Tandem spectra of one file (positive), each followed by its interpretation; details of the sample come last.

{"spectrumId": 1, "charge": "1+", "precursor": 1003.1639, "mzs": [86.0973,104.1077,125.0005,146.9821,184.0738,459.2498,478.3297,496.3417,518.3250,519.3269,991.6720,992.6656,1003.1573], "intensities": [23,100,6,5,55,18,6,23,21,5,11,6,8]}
Small ions: 104.1077 C5H14NO+, 86.0973 C5H12N+. Commonly read as 104.1077 (choline), though other structures fit. RT = 230 s

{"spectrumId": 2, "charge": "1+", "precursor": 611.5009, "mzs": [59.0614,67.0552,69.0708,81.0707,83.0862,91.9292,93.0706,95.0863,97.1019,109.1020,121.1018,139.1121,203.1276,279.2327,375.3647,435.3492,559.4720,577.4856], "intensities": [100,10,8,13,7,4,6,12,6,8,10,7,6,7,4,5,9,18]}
Formula candidates: C35H67N2O6+, score 0.15. Small ions: 121.1018 C9H13+, 109.1020 C8H13+, 97.1019 C7H13+, 95.0863 C7H11+, 93.0706 C7H9+, 83.0862 C6H11+, 81.0707 C6H9+, 69.0708 C5H9+, 67.0552 C5H7+, 59.0614 C2H7N2+. RT = 394 s

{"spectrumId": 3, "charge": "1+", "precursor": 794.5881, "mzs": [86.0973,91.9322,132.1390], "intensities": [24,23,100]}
Small ions: 132.1390 C7H18NO+, 86.0973 C5H12N+. RT = 500 s

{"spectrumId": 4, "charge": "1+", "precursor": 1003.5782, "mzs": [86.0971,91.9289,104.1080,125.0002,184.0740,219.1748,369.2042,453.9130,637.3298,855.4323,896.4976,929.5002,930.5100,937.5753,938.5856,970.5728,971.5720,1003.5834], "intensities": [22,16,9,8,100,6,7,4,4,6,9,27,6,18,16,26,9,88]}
Small ions: 104.1080 C5H14NO+, 86.0971 C5H12N+. RT = 314 s

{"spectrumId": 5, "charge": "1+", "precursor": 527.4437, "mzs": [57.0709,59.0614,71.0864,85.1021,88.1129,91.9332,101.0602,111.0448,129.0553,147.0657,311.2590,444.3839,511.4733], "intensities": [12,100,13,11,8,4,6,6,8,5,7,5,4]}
Formula candidates: C30H59N2O5+, score 0.56. If C30H59N2O5+: peaks explained: 311.2590 C19H35O3+, 147.0657 C6H11O4+, 129.0553 C6H9O3+, 111.0448 C6H7O2+, 101.0602 C5H9O2+, 88.1129 C5H14N+, 85.1021 C6H13+, 71.0864 C5H11+, 59.0614 C2H7N2+, 57.0709 C4H9+. RT = 360 s

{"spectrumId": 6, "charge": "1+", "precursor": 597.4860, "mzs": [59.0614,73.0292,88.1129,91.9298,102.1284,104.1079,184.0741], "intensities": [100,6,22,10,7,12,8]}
Small ions: 104.1079 C5H14NO+, 102.1284 C6H16N+, 88.1129 C5H14N+, 73.0292 C3H5O2+, 59.0614 C2H7N2+. RT = 338 s

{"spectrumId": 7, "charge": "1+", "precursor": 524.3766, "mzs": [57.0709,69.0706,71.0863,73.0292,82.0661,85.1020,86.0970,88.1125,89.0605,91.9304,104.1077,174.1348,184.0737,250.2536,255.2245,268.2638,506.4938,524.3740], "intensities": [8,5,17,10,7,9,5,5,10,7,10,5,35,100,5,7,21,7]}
Best ion formula, uncertain: C26H55NO7P+. This scan alone may not settle the call. Estimated probability 0.84. RT = 760 s.
Fragment ions: 57.0709 C4H9+ | 69.0706 C5H9+ | 71.0863 C5H11+ | 73.0292 C3H5O2+ | 82.0661 C5H8N+ | 85.1020 C6H13+ | 86.0970 C5H12N+ | 88.1125 C5H14N+ | 104.1077 C5H14NO+ | 250.2536 C17H32N+ | 268.2638 C17H34NO+ | 524.3740 precursor

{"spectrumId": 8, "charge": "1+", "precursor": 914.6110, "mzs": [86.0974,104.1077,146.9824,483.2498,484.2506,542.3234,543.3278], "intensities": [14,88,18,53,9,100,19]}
Small ions: 104.1077 C5H14NO+, 86.0974 C5H12N+. Commonly read as 104.1077 (choline), though other structures fit. RT = 199 s

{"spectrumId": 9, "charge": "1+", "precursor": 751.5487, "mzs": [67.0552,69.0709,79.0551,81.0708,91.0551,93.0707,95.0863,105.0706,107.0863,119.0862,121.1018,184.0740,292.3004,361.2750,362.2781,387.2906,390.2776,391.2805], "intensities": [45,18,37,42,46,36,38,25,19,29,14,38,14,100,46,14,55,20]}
Ion formula C43H77NO7P+; adduct and structure open. Class: Glycerophospholipids. The selected precursor is its M+1 isotope peak. Estimated probability 0.95. RT = 771 s

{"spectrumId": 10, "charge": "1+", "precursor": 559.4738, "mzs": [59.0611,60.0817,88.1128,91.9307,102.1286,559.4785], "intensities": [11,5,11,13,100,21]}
Small ions: 102.1286 C6H16N+, 88.1128 C5H14N+, 59.0611 C2H7N2+. RT = 454 s

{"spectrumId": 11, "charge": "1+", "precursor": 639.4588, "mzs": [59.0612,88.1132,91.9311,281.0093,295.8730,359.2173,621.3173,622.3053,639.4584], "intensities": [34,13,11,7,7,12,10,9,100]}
Small ions: 88.1132 C5H14N+, 59.0612 C2H7N2+. RT = 428 s

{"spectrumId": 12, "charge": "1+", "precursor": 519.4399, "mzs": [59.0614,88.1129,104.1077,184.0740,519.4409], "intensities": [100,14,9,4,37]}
Ion formula C31H60NaO4+; adduct and structure open. This ion alone may not settle the call. Much of the strong signal is not assigned to this ion. RT = 684 s

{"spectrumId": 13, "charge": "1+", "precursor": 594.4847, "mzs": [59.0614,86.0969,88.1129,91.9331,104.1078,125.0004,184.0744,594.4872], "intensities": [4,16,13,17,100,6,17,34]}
C32H69NO6P+; most likely C32H68NO6P as [M+H]+. No structure assigned. Estimated probability 0.90. RT = 674 s.
Fragment ions: 86.0969 C5H12N+ | 88.1129 C5H14N+ | 104.1078 C5H14NO+ | 125.0004 C2H6O4P+ | 594.4872 precursor

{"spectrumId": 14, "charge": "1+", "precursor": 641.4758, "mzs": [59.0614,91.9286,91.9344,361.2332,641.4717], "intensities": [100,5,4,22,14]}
Formula candidates: C35H65N2O8+, score 0.11. Small ions: 59.0614 C2H7N2+. RT = 474 s

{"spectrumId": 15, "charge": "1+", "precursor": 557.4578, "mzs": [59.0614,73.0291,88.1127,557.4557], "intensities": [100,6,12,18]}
Small ions: 88.1127 C5H14N+, 73.0291 C3H5O2+, 59.0614 C2H7N2+. RT = 464 s

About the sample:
Species: Homo sapiens
Acquired on: Q-Exactive
Study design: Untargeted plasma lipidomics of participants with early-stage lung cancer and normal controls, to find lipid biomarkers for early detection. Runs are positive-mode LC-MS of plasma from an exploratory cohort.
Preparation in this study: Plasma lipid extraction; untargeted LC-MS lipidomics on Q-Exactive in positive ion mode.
Method: positive mode LC-MS, Q-Exactive
Material: plasma
Clinical group: normal control
Project: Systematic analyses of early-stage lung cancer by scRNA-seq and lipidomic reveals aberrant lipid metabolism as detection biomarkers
